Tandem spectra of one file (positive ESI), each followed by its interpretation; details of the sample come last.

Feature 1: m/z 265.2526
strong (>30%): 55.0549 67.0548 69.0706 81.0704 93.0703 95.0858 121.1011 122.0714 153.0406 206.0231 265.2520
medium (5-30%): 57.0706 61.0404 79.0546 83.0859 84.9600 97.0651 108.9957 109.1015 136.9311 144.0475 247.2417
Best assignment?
Ion formula C18H33O+; adduct and structure open. Estimated probability 0.99. It comes off at 72 s.
Annotated peaks: 265.2520 C18H33O+ precursor | 247.2417 C18H31+ (loss of H2O) | 121.1011 C9H13+ | 109.1015 C8H13+ | 97.0651 C6H9O+ | 95.0858 C7H11+ | 93.0703 C7H9+ | 83.0859 C6H11+ | 81.0704 C6H9+ | 79.0546 C6H7+ | 69.0706 C5H9+ | 67.0548 C5H7+ | 57.0706 C4H9+ | 55.0549 C4H7+

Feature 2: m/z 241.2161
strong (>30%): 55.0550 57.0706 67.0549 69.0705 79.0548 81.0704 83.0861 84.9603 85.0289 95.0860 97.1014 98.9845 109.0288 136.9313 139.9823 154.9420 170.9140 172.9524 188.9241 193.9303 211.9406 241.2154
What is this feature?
Tentative composition C15H29O2+. A better scan would help confirm this. It comes off at 73 s.

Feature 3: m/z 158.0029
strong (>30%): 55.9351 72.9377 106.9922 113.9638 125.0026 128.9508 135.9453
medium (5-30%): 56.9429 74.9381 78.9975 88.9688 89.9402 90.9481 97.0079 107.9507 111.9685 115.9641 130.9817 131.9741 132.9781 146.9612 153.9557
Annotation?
Likely inorganic or metal-containing ion. Estimated probability 0.80. It comes off at 73 s.

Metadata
Sample origin: Mus musculus
Acquired on: Q Exactive
Preparation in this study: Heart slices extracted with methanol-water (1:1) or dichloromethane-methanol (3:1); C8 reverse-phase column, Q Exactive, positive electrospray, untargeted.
Latitude and longitude as deposited: 35.19 N, 97.44 W
Extract: methanol-water (1:1)
Material: heart slices
Method: C8 column, positive mode, Q Exactive
Data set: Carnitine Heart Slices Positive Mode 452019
